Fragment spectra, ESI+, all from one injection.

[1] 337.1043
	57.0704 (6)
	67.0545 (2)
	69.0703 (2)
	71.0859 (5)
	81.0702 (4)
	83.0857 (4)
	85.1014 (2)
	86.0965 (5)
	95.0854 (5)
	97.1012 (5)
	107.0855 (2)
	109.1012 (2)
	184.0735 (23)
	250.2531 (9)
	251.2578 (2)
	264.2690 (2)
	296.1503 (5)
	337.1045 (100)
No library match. No confident formula. Small ions: 109.1012 C8H13+, 107.0855 C8H11+, 97.1012 C7H13+, 95.0854 C7H11+, 86.0965 C5H12N+, 85.1014 C6H13+, 83.0857 C6H11+, 81.0702 C6H9+, 71.0859 C5H11+, 69.0703 C5H9+, 67.0545 C5H7+, 57.0704 C4H9+. Eluted at 5.3 min.

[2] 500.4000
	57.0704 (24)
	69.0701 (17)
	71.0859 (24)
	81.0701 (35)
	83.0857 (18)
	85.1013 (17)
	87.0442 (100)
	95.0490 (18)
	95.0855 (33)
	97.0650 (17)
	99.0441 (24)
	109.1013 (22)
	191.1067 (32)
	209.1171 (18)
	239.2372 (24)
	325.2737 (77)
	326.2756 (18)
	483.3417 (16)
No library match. No confident formula. Small ions: 109.1013 C8H13+, 95.0855 C7H11+, 87.0442 C4H7O2+, 85.1013 C6H13+, 83.0857 C6H11+, 81.0701 C6H9+, 71.0859 C5H11+, 69.0701 C5H9+, 57.0704 C4H9+. Eluted at 5.3 min.

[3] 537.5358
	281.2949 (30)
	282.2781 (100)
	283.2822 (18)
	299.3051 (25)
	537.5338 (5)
Tentatively N-[2-(hexadecanoylamino)ethyl]hexadecanamide, CCCCCCCCCCCCCCCC(=O)NCCNC(=O)CCCCCCCCCCCCCCC or a related isomer (C34H68N2O2, [M+H]+). Confidence 0.68. Eluted at 5.4 min.
Assigned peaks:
- 537.5338 C34H69N2O2+ (precursor)
- 299.3051 C18H39N2O+
- 282.2781 C18H36NO+
- 281.2949 C18H37N2+
Candidates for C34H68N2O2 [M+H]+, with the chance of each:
- N-[2-(hexadecanoylamino)ethyl]hexadecanamide, CCCCCCCCCCCCCCCC(=O)NCCNC(=O)CCCCCCCCCCCCCCC 0.68
- something else 0.32

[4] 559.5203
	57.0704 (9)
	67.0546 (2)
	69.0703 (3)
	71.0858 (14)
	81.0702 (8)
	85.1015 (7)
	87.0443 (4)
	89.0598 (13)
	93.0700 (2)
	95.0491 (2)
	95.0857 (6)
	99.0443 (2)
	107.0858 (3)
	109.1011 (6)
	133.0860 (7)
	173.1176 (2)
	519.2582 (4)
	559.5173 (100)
Ion formula probably C34H68N2NaO2+. This ion alone may not settle the call. Confidence 0.56. Eluted at 5.6 min.
Assigned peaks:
- 559.5173 C34H68N2NaO2+ (precursor)
- 109.1011 C8H13+
- 107.0858 C8H11+
- 99.0443 C5H7O2+
- 95.0857 C7H11+
- 95.0491 C6H7O+
- 93.0700 C7H9+
- 87.0443 C4H7O2+
- 85.1015 C6H13+
- 81.0702 C6H9+
- 71.0858 C5H11+
- 69.0703 C5H9+
- 67.0546 C5H7+
- 57.0704 C4H9+

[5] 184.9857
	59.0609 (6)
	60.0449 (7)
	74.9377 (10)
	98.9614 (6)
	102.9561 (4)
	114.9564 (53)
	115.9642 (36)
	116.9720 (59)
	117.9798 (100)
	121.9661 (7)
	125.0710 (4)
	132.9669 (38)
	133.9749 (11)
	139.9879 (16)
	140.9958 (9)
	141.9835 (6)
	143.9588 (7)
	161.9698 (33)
Likely inorganic or metal-containing ion. Confidence 0.80. Eluted at 5.6 min.

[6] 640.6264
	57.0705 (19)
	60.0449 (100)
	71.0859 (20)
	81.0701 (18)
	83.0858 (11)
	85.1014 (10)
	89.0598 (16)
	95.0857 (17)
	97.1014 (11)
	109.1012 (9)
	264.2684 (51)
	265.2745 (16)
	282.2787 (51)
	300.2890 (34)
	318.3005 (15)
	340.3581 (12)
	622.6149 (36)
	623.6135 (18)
A weak lead: Cer 40:0;O3, C40H81NO4, [M+H]+. Confidence 0.62. Eluted at 5.7 min.
Assigned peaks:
- 622.6149 C40H80NO3+ (loss of H2O)
- 340.3581 C22H46NO+
- 318.3005 C18H40NO3+
- 300.2890 C18H38NO2+
- 282.2787 C18H36NO+
- 264.2684 C18H34N+
- 109.1012 C8H13+
- 97.1014 C7H13+
- 95.0857 C7H11+
- 85.1014 C6H13+
- 83.0858 C6H11+
- 81.0701 C6H9+
- 71.0859 C5H11+
- 60.0449 C2H6NO+
- 57.0705 C4H9+

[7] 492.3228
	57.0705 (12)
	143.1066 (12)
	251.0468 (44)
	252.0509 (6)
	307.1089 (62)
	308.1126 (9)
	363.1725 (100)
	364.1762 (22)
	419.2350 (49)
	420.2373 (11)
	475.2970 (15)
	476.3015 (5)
Tentatively bis(2,4-ditert-butylphenyl) hydrogen phosphate, CC(C)(C)c1ccc(OP(=O)(O)Oc2ccc(C(C)(C)C)cc2C(C)(C)C)c(C(C)(C)C)c1 (C28H43O4P, [M+NH4]+). Class: Organic phosphoric acids and derivatives. Confidence 0.64. Eluted at 5.7 min.
Assigned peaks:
- 475.2970 C28H44O4P+ (loss of NH3)
- 419.2350 C24H36O4P+ (loss of C4H11N)
- 363.1725 C20H28O4P+
- 307.1089 C16H20O4P+
- 251.0468 C12H12O4P+
- 57.0705 C4H9+
Candidates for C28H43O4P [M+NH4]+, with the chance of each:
- bis(2,4-ditert-butylphenyl) hydrogen phosphate, CC(C)(C)c1ccc(OP(=O)(O)Oc2ccc(C(C)(C)C)cc2C(C)(C)C)c(C(C)(C)C)c1 0.64
- bis(2,6-ditert-butylphenyl) hydrogen phosphate, CC(C)(C)c1cccc(C(C)(C)C)c1OP(=O)(O)Oc1c(C(C)(C)C)cccc1C(C)(C)C 0.04
- bis(3,5-ditert-butylphenyl) hydrogen phosphate, CC(C)(C)c1cc(OP(=O)(O)Oc2cc(C(C)(C)C)cc(C(C)(C)C)c2)cc(C(C)(C)C)c1 0.03
- something else 0.29

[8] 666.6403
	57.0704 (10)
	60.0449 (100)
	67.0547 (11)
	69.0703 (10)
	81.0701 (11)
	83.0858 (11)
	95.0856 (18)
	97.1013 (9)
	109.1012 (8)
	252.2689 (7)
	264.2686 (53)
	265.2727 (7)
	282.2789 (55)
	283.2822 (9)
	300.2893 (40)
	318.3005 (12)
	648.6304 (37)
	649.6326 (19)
A weak lead: Cer 42:1;O3, C42H83NO4, [M+H]+. Confidence 0.53. Eluted at 5.7 min.
Assigned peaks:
- 648.6304 C42H82NO3+ (loss of H2O)
- 318.3005 C18H40NO3+
- 300.2893 C18H38NO2+
- 282.2789 C18H36NO+
- 264.2686 C18H34N+
- 252.2689 C17H34N+
- 109.1012 C8H13+
- 97.1013 C7H13+
- 95.0856 C7H11+
- 83.0858 C6H11+
- 81.0701 C6H9+
- 69.0703 C5H9+
- 67.0547 C5H7+
- 60.0449 C2H6NO+
- 57.0704 C4H9+

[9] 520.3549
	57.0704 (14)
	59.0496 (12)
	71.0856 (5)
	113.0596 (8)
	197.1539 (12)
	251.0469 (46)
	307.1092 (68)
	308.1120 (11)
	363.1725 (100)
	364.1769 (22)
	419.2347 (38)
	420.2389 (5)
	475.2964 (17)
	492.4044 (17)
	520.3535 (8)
Tentatively bis(2,4-ditert-butylphenyl) ethyl phosphate, CCOP(=O)(Oc1ccc(C(C)(C)C)cc1C(C)(C)C)Oc1ccc(C(C)(C)C)cc1C(C)(C)C (C30H47O4P, [M+NH4]+). Confidence 0.64. Eluted at 5.7 min.
Assigned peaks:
- 520.3535 C30H51NO4P+ (precursor)
- 475.2964 C28H44O4P+ (loss of C2H7N)
- 419.2347 C24H36O4P+
- 363.1725 C20H28O4P+
- 307.1092 C16H20O4P+
- 251.0469 C12H12O4P+
- 71.0856 C5H11+
- 59.0496 C3H7O+
- 57.0704 C4H9+
Candidates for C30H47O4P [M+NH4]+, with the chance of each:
- bis(2,4-ditert-butylphenyl) ethyl phosphate, CCOP(=O)(Oc1ccc(C(C)(C)C)cc1C(C)(C)C)Oc1ccc(C(C)(C)C)cc1C(C)(C)C 0.64
- something else 0.36

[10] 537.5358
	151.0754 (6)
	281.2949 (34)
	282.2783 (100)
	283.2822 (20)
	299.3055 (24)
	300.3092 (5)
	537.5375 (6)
Tentatively N-[2-(hexadecanoylamino)ethyl]hexadecanamide, CCCCCCCCCCCCCCCC(=O)NCCNC(=O)CCCCCCCCCCCCCCC or a related isomer (C34H68N2O2, [M+H]+). Class: Fatty Acyls. Confidence 0.68. Eluted at 5.7 min.
Assigned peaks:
- 537.5375 C34H69N2O2+ (precursor)
- 299.3055 C18H39N2O+
- 282.2783 C18H36NO+
- 281.2949 C18H37N2+
- 151.0754 C9H11O2+
Candidates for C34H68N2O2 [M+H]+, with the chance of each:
- N-[2-(hexadecanoylamino)ethyl]hexadecanamide, CCCCCCCCCCCCCCCC(=O)NCCNC(=O)CCCCCCCCCCCCCCC 0.68
- something else 0.32

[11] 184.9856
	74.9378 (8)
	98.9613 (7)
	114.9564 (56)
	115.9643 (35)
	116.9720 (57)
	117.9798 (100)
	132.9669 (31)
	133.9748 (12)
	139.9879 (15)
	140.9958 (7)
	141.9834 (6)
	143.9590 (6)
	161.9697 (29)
Likely inorganic or metal-containing ion. Confidence 0.80. Eluted at 5.8 min.

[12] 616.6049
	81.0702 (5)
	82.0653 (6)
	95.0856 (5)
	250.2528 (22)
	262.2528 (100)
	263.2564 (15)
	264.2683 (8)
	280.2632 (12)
A weak lead: Cer 41:2;O2, C41H79NO3, [M+H-H2O]+. Confidence 0.57. Eluted at 5.9 min.
Assigned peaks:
- 280.2632 C18H34NO+
- 264.2683 C18H34N+
- 262.2528 C18H32N+
- 250.2528 C17H32N+
- 95.0856 C7H11+
- 82.0653 C5H8N+
- 81.0702 C6H9+

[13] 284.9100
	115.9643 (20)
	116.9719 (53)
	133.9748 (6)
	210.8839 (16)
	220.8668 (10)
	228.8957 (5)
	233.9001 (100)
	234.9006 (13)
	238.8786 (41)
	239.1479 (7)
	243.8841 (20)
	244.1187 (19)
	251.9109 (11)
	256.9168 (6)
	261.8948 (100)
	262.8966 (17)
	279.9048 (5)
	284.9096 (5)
Likely inorganic or metal-containing ion. Confidence 0.80. Eluted at 5.9 min.

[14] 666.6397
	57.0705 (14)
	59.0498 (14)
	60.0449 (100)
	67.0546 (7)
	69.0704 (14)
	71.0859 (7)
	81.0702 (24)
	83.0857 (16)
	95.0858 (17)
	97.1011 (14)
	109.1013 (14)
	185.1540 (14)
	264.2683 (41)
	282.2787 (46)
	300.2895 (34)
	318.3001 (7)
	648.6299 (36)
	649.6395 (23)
A weak lead: Cer 42:1;O3, C42H83NO4, [M+H]+. Confidence 0.52. Eluted at 5.9 min.
Assigned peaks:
- 648.6299 C42H82NO3+ (loss of H2O)
- 318.3001 C18H40NO3+
- 300.2895 C18H38NO2+
- 282.2787 C18H36NO+
- 264.2683 C18H34N+
- 185.1540 C11H21O2+
- 109.1013 C8H13+
- 97.1011 C7H13+
- 95.0858 C7H11+
- 83.0857 C6H11+
- 81.0702 C6H9+
- 71.0859 C5H11+
- 69.0704 C5H9+
- 67.0546 C5H7+
- 60.0449 C2H6NO+
- 59.0498 C3H7O+
- 57.0705 C4H9+

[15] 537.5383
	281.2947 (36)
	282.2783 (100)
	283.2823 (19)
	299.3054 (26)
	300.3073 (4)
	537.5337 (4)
Tentatively N-[2-(hexadecanoylamino)ethyl]hexadecanamide, CCCCCCCCCCCCCCCC(=O)NCCNC(=O)CCCCCCCCCCCCCCC or a related isomer (C34H68N2O2, [M+H]+). Confidence 0.68. Eluted at 5.9 min.
Assigned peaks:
- 537.5337 C34H69N2O2+ (precursor)
- 299.3054 C18H39N2O+
- 282.2783 C18H36NO+
- 281.2947 C18H37N2+
Candidates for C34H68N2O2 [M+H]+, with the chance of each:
- N-[2-(hexadecanoylamino)ethyl]hexadecanamide, CCCCCCCCCCCCCCCC(=O)NCCNC(=O)CCCCCCCCCCCCCCC 0.68
- something else 0.32

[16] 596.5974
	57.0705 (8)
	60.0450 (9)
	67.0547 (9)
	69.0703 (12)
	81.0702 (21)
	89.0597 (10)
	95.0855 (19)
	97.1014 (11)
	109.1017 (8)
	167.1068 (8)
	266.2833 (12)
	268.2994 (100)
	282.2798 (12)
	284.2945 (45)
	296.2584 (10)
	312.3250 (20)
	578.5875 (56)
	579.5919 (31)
A weak lead: Cer 38:0;O2, C38H77NO3, [M+H]+. Confidence 0.63. Eluted at 5.9 min.
Assigned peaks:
- 578.5875 C38H76NO2+ (loss of H2O)
- 312.3250 C20H42NO+
- 296.2584 C18H34NO2+
- 284.2945 C18H38NO+
- 282.2798 C18H36NO+
- 268.2994 C18H38N+
- 266.2833 C18H36N+
- 167.1068 C10H15O2+
- 109.1017 C8H13+
- 97.1014 C7H13+
- 95.0855 C7H11+
- 81.0702 C6H9+
- 69.0703 C5H9+
- 67.0547 C5H7+
- 60.0450 C2H6NO+
- 57.0705 C4H9+

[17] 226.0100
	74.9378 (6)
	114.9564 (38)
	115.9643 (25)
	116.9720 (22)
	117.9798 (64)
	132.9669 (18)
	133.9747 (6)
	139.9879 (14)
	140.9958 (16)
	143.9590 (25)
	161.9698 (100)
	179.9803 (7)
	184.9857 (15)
Likely inorganic or metal-containing ion. Confidence 0.80. Eluted at 6.0 min.

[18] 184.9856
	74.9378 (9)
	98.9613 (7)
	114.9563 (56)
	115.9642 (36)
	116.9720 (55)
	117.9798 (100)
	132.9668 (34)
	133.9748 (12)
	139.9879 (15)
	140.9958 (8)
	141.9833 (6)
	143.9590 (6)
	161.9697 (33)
Likely inorganic or metal-containing ion. Confidence 0.80. Eluted at 6.0 min.

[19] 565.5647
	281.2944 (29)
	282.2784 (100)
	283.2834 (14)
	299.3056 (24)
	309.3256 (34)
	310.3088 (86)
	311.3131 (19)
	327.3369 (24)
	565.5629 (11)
[M+H]+ of C36H72N2O2; probably N-[2-(hexadecanoylamino)ethyl]octadecanamide, CCCCCCCCCCCCCCCCCC(=O)NCCNC(=O)CCCCCCCCCCCCCCC or a near isomer. Class: Fatty Acyls. Confidence 0.73. Eluted at 6.0 min.
Assigned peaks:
- 565.5629 C36H73N2O2+ (precursor)
- 327.3369 C20H43N2O+
- 310.3088 C20H40NO+
- 309.3256 C20H41N2+
- 299.3056 C18H39N2O+
- 282.2784 C18H36NO+
- 281.2944 C18H37N2+
Candidates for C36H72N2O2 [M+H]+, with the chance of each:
- N-[2-(hexadecanoylamino)ethyl]octadecanamide, CCCCCCCCCCCCCCCCCC(=O)NCCNC(=O)CCCCCCCCCCCCCCC 0.73
- something else 0.27

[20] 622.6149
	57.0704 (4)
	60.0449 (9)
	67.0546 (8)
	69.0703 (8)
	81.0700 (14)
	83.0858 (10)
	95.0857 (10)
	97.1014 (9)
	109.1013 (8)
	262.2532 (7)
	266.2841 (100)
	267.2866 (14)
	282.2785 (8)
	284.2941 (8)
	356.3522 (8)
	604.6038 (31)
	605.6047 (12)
Probably Cer 40:1;O2, C40H79NO3, as [M+H]+. Confidence 0.88. Eluted at 6.0 min.
Assigned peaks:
- 604.6038 C40H78NO2+ (loss of H2O)
- 356.3522 C22H46NO2+
- 284.2941 C18H38NO+
- 282.2785 C18H36NO+
- 266.2841 C18H36N+
- 262.2532 C18H32N+
- 109.1013 C8H13+
- 97.1014 C7H13+
- 95.0857 C7H11+
- 83.0858 C6H11+
- 81.0700 C6H9+
- 69.0703 C5H9+
- 67.0546 C5H7+
- 60.0449 C2H6NO+
- 57.0704 C4H9+

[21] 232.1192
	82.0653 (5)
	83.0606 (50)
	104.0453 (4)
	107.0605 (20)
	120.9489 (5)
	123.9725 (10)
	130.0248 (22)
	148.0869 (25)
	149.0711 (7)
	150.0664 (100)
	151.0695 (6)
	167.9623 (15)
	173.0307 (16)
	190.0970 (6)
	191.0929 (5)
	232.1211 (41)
Ion C11H14N5O+, likely [M+H]+ of C11H13N5O; structure open. Confidence 0.84. Eluted at 6.0 min.
Assigned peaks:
- 232.1211 C11H14N5O+ (precursor)
- 191.0929 C9H11N4O+ (loss of C2H3N)
- 190.0970 C10H12N3O+ (loss of CH2N2)
- 150.0664 C7H8N3O+ (loss of C4H6N2)
- 149.0711 C8H9N2O+ (loss of C3H5N3)
- 148.0869 C8H10N3+ (loss of C3H4N2O)
- 107.0605 C6H7N2+
- 83.0606 C4H7N2+
- 82.0653 C5H8N+

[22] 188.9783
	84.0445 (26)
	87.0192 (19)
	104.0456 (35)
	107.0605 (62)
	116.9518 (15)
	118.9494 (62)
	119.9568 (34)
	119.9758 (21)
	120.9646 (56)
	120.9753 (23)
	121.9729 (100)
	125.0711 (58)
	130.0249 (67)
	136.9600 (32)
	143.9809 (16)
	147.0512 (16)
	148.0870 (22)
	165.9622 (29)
Likely inorganic or metal-containing ion. Confidence 0.80. Eluted at 6.0 min.

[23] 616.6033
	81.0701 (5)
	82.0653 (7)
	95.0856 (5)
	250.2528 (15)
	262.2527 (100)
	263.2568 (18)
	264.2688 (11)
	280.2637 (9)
A weak lead: Cer 41:2;O2, C41H79NO3, [M+H-H2O]+. Confidence 0.57. Eluted at 6.0 min.
Assigned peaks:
- 280.2637 C18H34NO+
- 264.2688 C18H34N+
- 262.2527 C18H32N+
- 250.2528 C17H32N+
- 95.0856 C7H11+
- 82.0653 C5H8N+
- 81.0701 C6H9+

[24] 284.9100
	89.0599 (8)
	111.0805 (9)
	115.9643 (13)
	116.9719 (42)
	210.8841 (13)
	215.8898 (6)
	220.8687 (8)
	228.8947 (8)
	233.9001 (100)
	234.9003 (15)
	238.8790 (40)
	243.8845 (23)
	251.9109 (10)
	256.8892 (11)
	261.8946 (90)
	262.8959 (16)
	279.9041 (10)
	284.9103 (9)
Likely inorganic or metal-containing ion. Confidence 0.80. Eluted at 6.1 min.

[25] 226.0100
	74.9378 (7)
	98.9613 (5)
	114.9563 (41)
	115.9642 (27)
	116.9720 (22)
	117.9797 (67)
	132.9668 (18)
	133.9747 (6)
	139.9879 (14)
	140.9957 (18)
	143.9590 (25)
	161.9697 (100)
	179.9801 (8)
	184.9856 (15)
Likely inorganic or metal-containing ion. Confidence 0.80. Eluted at 6.1 min.

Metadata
Organism: Homo sapiens
Instrument: Q Exactive
Method: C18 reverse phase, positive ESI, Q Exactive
Time: day 2
Material: feces
Extract: ethanol-water (9:1)
MassIVE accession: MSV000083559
